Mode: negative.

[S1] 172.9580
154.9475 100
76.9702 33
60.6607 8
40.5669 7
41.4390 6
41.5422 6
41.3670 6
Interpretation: Best ion formula, uncertain: C2H5O5S2-. A better scan would help confirm this. Estimated probability 0.84. Retention time: 12.3 min. Collision energy 77.
Fragment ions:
- 154.9475: C2H3O4S2- (H2O lost)
- 76.9702: CHO2S- (CH4O3S lost)

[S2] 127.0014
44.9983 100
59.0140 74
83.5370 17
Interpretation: Likely salt cluster ion: C3H4O4Na-. Estimated probability 0.97. Retention time: 12.3 min. Collision energy 77.

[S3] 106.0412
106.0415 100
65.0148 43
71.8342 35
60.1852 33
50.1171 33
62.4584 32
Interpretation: Composition C5H4N3-; not identified further. A better scan would help confirm this. Retention time: 12.3 min. Collision energy 77.

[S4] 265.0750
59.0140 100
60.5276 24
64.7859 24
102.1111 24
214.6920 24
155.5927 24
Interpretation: Best ion formula, uncertain: C10H17O6S-. A better scan would help confirm this. Much of the strong signal is not assigned to this ion. Retention time: 12.3 min. Collision energy 77.

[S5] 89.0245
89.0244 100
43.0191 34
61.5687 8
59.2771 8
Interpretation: Composition C3H5O3-; not identified further. A better scan would help confirm this. Estimated probability 0.98. Retention time: 12.3 min. Collision energy 77.
Fragment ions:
- 89.0244: C3H5O3- precursor
- 43.0191: C2H3O- (CH2O2 lost)

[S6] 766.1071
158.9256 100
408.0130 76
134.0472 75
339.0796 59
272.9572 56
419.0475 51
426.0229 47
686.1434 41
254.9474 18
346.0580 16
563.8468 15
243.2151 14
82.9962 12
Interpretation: [M-H]- of C21H36N7O16P3S; best candidate, uncertain: Coenzyme a, CC(C)(COP(=O)(O)OP(=O)(O)OCC1OC(n2cnc3c(N)ncnc32)C(O)C1OP(=O)(O)O)C(O)C(=O)NCCC(=O)NCCS. Class: Purine nucleotides. Estimated probability 0.62. Retention time: 12.3 min. Collision energy 77.
Fragment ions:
- 686.1434: C21H34N7O13P2S- (HPO3 lost)
- 243.2151: C15H31S-
- 134.0472: C5H4N5-
- 82.9962: C4H3S-
Possible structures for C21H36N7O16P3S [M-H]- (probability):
- Coenzyme a, CC(C)(COP(=O)(O)OP(=O)(O)OCC1OC(n2cnc3c(N)ncnc32)C(O)C1OP(=O)(O)O)C(O)C(=O)NCCC(=O)NCCS 0.62
- CC(C)(COP(=O)(O)OP(=O)(O)OCC1OC(n2cnc3c(N)ncnc32)C(OP(=O)(O)O)C1O)C(O)C(=O)NCCC(=O)NCCS 0.06
- none of these 0.32

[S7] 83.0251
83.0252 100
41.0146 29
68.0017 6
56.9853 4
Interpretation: Likely formula C3H4N2O ([M-H]-, ion C3H3N2O-). Estimated probability 0.78. Retention time: 12.4 min. Collision energy 77.
Fragment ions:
- 83.0252: C3H3N2O- precursor
- 68.0017: C2N2O-•
Possible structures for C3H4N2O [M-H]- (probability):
- 1,3-Dihydroimidazol-2-one, O=c1[nH]cc[nH]1 0.28
- Cyanoacetamide, N#CCC(N)=O 0.04
- none of these 0.68

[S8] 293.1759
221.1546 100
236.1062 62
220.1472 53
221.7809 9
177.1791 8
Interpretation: Candidate ion formulas, none certain: C17H25O4- 0.90. Retention time: 12.4 min. Collision energy 77.

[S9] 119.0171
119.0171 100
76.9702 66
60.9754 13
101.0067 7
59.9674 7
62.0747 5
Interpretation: Best ion formula, uncertain: C4H7O2S-. Estimated probability 0.51. Retention time: 12.4 min. Collision energy 77.
Fragment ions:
- 119.0171: C4H7O2S- precursor
- 101.0067: C4H5OS- (H2O lost)
- 76.9702: CHO2S- (C3H6 lost)
- 60.9754: CHOS- (C3H6O lost)

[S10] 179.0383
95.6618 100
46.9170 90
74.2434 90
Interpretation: Reads as inorganic or metal-containing ion. A better scan would help confirm this. Estimated probability 0.78. Retention time: 12.4 min. Collision energy 77.

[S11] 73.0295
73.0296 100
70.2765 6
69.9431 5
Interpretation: Composition C3H5O2-; not identified further. A better scan would help confirm this. Retention time: 12.4 min. Collision energy 77.

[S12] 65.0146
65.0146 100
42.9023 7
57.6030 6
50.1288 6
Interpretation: Best ion formula, uncertain: C3HN2-. A better scan would help confirm this. Retention time: 12.4 min. Collision energy 77.

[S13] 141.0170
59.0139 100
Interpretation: Best ion formula, uncertain: C4H6NaO4-. Another ion of the same compound would help confirm this. Estimated probability 0.81. Retention time: 12.4 min. Collision energy 77.
Fragment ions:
- 59.0139: C2H3O2- (C2H3NaO2 lost)

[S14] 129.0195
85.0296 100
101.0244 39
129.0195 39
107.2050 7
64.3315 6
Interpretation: Likely formula C5H6O4 ([M-H]-, ion C5H5O4-). Estimated probability 0.97. Retention time: 12.4 min. Collision energy 77.
Fragment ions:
- 129.0195: C5H5O4- precursor
- 101.0244: C4H5O3- (CO lost)
- 85.0296: C4H5O2- (CO2 lost)
Possible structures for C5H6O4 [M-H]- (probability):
- 2,5-dioxopentanoic acid, O=CCCC(=O)C(=O)O 0.10
- Acetylpyruvic acid, CC(=O)CC(=O)C(=O)O 0.04
- none of these 0.86

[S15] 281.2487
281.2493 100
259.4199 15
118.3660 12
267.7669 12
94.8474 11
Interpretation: Best ion formula, uncertain: C18H33O2-. A better scan would help confirm this. Retention time: 12.4 min. Collision energy 77.

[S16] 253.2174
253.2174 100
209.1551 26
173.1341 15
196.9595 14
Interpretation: A weak lead: FA 16:1, C16H30O2, [M-H]-. Estimated probability 0.52. Retention time: 12.4 min. Collision energy 77.
Fragment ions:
- 253.2174: C16H29O2- precursor
- 209.1551: C13H21O2- (C3H8 lost)
- 173.1341: C13H17- (C3H12O2 lost)

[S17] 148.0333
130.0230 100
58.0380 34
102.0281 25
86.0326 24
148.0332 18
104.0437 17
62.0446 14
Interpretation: Composition C5H7O5-; not identified further. The selected precursor is its M+1 isotope peak. Retention time: 12.4 min. Collision energy 77.

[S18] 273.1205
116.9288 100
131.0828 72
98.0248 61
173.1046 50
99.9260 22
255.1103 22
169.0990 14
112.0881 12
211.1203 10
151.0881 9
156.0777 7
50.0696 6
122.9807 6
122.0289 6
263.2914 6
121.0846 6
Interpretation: Likely formula C10H18N4O5 ([M-H]-, ion C10H17N4O5-). Estimated probability 0.99. Retention time: 12.4 min. Collision energy 77.
Fragment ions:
- 255.1103: C10H15N4O4- (H2O lost)
- 211.1203: C9H15N4O2- (CH2O3 lost)
- 173.1046: C6H13N4O2-
- 169.0990: C8H13N2O2-
- 156.0777: C6H10N3O2-
- 151.0881: C8H11N2O-
- 131.0828: C5H11N2O2-
- 112.0881: C5H10N3-
- 98.0248: C4H4NO2-
Possible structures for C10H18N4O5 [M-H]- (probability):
- 5-carbamimidamido-2-(3-carboxypropanoylamino)pentanoic acid, NC(N)=NCCCC(NC(=O)CCC(=O)O)C(=O)O 0.37
- none of these 0.63

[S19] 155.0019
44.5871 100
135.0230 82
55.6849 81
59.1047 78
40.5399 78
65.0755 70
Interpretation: Best ion formula, uncertain: C3H7O5S-. A better scan would help confirm this. Much of the strong signal is not assigned to this ion. Retention time: 12.4 min. Collision energy 77.

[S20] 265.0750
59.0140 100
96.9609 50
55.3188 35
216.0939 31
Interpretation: Best ion formula, uncertain: C10H17O6S-. A better scan would help confirm this. Estimated probability 0.85. Retention time: 12.4 min. Collision energy 77.
Fragment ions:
- 96.9609: HO4S-
- 59.0140: C2H3O2-

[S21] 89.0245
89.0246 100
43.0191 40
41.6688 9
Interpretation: Composition C3H5O3-; not identified further. A better scan would help confirm this. Estimated probability 0.98. Retention time: 12.4 min. Collision energy 77.
Fragment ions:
- 89.0246: C3H5O3- precursor
- 43.0191: C2H3O- (CH2O2 lost)

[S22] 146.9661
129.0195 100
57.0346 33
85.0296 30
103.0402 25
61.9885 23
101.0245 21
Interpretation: No annotation. The spectrum may be mixed. Retention time: 12.4 min. Collision energy 77.

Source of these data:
MS platform: Thermo Orbitrap Exploris 240
Run type: pooled QC
Sample metadata: material: Bacterial cells
Title: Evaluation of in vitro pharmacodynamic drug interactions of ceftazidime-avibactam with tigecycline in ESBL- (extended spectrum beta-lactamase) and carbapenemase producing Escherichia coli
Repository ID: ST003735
